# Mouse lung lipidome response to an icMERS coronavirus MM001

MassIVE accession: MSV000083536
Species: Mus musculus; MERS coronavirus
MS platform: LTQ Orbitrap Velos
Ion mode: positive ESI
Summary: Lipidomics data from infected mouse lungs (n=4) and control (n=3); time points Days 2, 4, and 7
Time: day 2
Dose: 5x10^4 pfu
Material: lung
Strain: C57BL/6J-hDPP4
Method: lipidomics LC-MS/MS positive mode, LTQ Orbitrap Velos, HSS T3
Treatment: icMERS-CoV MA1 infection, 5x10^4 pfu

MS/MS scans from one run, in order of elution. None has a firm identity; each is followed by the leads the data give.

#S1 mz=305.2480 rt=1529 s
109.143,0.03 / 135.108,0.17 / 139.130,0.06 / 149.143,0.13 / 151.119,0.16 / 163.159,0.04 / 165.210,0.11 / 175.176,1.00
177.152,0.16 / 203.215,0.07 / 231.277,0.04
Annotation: The ion is C20H33O2+. A better scan would help confirm this. Much of the strong signal is not assigned to this ion.

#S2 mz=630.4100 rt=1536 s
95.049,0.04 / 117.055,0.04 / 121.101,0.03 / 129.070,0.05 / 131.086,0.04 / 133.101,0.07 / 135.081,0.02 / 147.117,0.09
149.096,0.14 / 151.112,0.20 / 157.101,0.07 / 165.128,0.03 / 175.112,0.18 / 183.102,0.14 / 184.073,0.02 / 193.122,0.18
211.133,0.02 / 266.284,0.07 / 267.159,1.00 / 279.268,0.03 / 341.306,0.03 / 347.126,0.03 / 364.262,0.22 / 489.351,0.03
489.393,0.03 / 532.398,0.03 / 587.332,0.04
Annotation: Small ions: 157.101 C12H13+, 147.117 C11H15+, 133.101 C10H13+. Candidate ion formulas, none certain: C33H61NO8P+ (score 0.15, explains 97%). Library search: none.

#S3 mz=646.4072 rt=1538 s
95.086,0.03 / 121.065,0.04 / 123.081,0.08 C8H11O+ / 129.055,0.02 / 137.096,0.04 / 139.075,0.03 / 147.081,0.02 / 165.091,0.28 C10H13O2+
181.086,0.03 / 183.102,0.09 C10H15O3+ / 184.073,0.34 C5H15NO4P+ / 239.128,0.09 C13H19O4+ / 255.123,0.06 C13H19O5+ / 267.269,0.02 / 294.316,0.07 C20H40N+ / 310.310,0.03
341.305,0.16 C21H41O3+ / 392.293,0.05 C20H43NO4P+ / 395.316,0.11 C24H43O4+ / 505.389,1.00 C31H53O5+ loss of C2H8NO4P / 646.406,0.03 precursor
Annotation: Tentative composition C33H61NO9P+.

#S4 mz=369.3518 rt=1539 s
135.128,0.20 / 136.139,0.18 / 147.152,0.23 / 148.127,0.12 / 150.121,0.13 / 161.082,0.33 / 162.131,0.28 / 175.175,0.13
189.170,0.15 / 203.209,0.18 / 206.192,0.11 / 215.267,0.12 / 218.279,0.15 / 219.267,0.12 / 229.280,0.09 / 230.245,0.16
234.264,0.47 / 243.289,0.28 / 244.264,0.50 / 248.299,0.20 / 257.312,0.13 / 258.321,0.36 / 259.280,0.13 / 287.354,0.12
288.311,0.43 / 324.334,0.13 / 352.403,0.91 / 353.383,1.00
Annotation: The ion is C27H45+. A better scan would help confirm this. Much of the strong signal is not assigned to this ion.

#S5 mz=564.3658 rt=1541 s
99.044,0.12 C5H7O2+ / 104.107,0.02 / 129.055,0.07 C6H9O3+ / 173.081,1.00 C8H13O4+ / 184.073,0.17 C5H15NO4P+ / 294.316,0.10 C20H40N+ / 309.279,0.06 C20H37O2+ / 392.293,0.26 C20H43NO4P+ loss of C8H12O4
Annotation: Tentative composition C28H55NO8P+.

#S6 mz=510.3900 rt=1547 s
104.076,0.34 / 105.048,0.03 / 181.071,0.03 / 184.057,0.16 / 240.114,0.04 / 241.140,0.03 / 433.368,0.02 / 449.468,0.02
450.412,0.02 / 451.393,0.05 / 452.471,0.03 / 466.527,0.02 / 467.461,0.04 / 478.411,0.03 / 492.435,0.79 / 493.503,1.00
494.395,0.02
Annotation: Tentative composition C26H57NO6P+.

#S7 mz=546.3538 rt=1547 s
104.107,0.56 C5H14NO+ / 124.076,0.54 C7H10NO+ / 146.982,0.10 C2H5NaO4P+ / 184.074,0.07 / 278.079,0.45 / 294.316,0.03 / 341.306,0.06 C21H41O3+ / 487.280,1.00 C23H45NaO7P+ loss of C3H9N
546.352,0.12 precursor
Annotation: Probably LPC 18:0, C26H54NO7P, as [M+Na]+.

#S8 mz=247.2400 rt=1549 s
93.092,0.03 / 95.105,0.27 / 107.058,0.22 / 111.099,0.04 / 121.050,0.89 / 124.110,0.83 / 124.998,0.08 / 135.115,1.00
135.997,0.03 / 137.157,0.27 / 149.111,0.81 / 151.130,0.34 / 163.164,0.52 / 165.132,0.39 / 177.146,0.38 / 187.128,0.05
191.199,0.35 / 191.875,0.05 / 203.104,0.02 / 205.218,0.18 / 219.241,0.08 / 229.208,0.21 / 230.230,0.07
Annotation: The ion is C18H31+. A better scan would help confirm this. Much of the strong signal is not assigned to this ion.

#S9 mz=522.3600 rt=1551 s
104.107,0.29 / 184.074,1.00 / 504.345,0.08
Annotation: Small ions: 104.107 C5H14NO+. Candidate ion formulas, none certain: C33H48NO4+ (score 0.11, explains 94%). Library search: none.

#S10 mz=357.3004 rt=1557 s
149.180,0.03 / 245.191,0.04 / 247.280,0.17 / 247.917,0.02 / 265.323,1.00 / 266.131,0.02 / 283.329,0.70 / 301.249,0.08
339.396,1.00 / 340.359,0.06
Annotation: The ion is C21H41O4+. A better scan would help confirm this. Much of the strong signal is not assigned to this ion.

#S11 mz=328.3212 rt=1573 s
97.102,0.05 C7H13+ / 111.117,0.03 / 153.139,0.02 / 155.118,0.04 / 156.121,0.03 / 170.143,0.02 / 170.154,0.03 / 198.185,0.03
212.201,0.03 / 214.217,0.04 / 215.220,0.07 / 226.216,0.03 / 240.232,0.02 / 254.248,0.02 / 267.268,0.22 C18H35O+ loss of C2H7NO / 268.301,0.07 C18H38N+ loss of C2H4O2
286.311,0.17 C18H40NO+ loss of C2H2O / 300.327,0.05 C19H42NO+ loss of CO / 310.311,1.00 C20H40NO+ loss of H2O / 328.325,0.34
Annotation: Tentatively NAE 18:0, CCCCCCCCCCCCCCCCCC(=O)NCCO or a related isomer (C20H41NO2, [M+H]+).
Structure candidates for C20H41NO2 [M+H]+, most likely first: NAE 18:0, CCCCCCCCCCCCCCCCCC(=O)NCCO: 0.34 | N-(hydroxymethyl)-N-methyloctadecanamide, CCCCCCCCCCCCCCCCCC(=O)N(C)CO: 0.07 | other: 0.59

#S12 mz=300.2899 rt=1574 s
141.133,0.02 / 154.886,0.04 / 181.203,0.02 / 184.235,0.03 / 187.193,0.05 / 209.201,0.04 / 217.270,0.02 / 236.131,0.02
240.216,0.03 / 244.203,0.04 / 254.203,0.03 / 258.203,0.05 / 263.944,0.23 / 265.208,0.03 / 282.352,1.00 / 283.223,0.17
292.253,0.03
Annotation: Tentative composition C18H38NO2+.

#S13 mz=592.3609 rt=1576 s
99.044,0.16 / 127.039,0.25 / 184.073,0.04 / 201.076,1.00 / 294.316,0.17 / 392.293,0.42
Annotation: Candidate ion formulas, none certain: C29H55NO9P+ (score 0.25, explains 97%); C36H50NO6+ (score 0.09, explains 97%). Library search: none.

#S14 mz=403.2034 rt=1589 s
123.044,0.03 / 283.263,0.02 / 291.078,0.47 C15H16O4P+ loss of C8H16 / 347.141,1.00 C19H24O4P+ loss of C4H8 / 403.204,0.88 precursor
Annotation: Tentative composition C23H32O4P+.
Structure candidates for C23H31O4P [M+H]+, most likely first: Cc1cc2c(c(C(C)(C)C)c1)OP(=O)(O)Oc1c(cc(C)cc1C(C)(C)C)C2: 0.31 | other: 0.69

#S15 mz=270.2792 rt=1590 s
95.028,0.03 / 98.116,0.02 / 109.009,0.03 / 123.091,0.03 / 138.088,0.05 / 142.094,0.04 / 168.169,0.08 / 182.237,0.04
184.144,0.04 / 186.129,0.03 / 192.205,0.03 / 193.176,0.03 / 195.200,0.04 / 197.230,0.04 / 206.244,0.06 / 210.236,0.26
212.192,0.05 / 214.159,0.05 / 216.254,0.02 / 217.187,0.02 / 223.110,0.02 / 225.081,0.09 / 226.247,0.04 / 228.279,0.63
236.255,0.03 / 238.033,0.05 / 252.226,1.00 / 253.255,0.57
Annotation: Tentative composition C17H36NO+.

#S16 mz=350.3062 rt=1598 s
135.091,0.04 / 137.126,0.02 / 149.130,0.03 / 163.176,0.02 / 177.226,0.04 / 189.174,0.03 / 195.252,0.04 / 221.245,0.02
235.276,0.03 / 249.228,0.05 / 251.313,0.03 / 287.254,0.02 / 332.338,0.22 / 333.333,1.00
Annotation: The ion is C22H40NO2+. A better scan would help confirm this. Much of the strong signal is not assigned to this ion.

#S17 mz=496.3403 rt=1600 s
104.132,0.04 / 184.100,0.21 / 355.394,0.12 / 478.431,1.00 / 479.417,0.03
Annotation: The ion is C24H51NO7P+. A better scan would help confirm this. Much of the strong signal is not assigned to this ion.

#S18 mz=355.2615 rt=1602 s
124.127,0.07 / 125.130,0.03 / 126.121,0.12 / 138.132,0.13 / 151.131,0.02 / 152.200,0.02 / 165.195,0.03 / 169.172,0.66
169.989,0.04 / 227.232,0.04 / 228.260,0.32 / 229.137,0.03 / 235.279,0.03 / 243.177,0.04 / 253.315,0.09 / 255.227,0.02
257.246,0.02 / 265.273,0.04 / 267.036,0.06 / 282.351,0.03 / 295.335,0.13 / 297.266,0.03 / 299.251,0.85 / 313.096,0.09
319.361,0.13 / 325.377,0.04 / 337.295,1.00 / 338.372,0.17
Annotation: The ion is C22H36NaO2+. This ion alone may not settle the call. Much of the strong signal is not assigned to this ion.

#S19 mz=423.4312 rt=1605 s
95.086,0.01 C7H11+ / 97.101,0.01 / 109.101,0.01 C8H13+ / 111.117,0.01 / 123.117,0.29 C9H15+ / 137.133,0.01 / 140.144,0.03 C9H18N+ / 149.060,0.01
151.148,0.01 C11H19+ / 155.010,0.01 / 284.295,0.04 C18H38NO+ loss of C9H17N / 350.342,0.20 C23H44NO+ loss of C4H11N / 405.372,0.02 / 406.405,0.19 C27H52NO+ loss of NH3 / 423.431,1.00 precursor
Annotation: Tentatively N-(2,2,6,6-tetramethylpiperidin-4-yl)octadecanamide, CCCCCCCCCCCCCCCCCC(=O)NC1CC(C)(C)NC(C)(C)C1 or a related isomer (C27H54N2O, [M+H]+). Class: Fatty Acyls.
Structure candidates for C27H54N2O [M+H]+, most likely first: N-(2,2,6,6-tetramethylpiperidin-4-yl)octadecanamide, CCCCCCCCCCCCCCCCCC(=O)NC1CC(C)(C)NC(C)(C)C1: 0.61 | other: 0.39
